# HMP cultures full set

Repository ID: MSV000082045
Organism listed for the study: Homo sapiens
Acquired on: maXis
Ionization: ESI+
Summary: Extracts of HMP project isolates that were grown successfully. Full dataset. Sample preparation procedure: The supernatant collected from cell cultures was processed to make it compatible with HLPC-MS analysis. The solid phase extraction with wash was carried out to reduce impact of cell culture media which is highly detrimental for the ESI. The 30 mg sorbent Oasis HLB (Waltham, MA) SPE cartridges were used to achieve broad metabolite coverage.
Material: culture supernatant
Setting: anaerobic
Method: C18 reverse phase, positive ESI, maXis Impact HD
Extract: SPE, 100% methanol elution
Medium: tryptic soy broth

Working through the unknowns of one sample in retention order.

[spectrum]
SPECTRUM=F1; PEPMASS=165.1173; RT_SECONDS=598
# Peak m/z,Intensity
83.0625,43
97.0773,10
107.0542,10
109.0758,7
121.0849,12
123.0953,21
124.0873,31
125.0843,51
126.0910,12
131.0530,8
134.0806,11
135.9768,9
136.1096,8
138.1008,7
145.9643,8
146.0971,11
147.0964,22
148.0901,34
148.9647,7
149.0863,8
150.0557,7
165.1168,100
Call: The ion at 83.0625 would be the monomer if this is a proton-bound dimer. Precursor loses NH3 to 148.0901.

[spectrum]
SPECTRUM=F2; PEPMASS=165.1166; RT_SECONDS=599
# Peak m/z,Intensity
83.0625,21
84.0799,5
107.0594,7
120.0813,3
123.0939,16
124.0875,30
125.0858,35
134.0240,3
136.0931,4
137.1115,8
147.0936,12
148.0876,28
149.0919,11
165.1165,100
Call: The ion at 83.0625 would be the monomer if this is a proton-bound dimer. By mass alone: 120.0813 C8H10N+.

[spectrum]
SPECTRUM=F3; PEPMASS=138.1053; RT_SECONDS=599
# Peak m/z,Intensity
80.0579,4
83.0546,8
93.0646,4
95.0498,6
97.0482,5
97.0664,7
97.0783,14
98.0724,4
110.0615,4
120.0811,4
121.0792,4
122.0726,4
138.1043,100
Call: Precursor loses NH3 to 121.0792. By mass alone: 95.0498 C6H7O+.
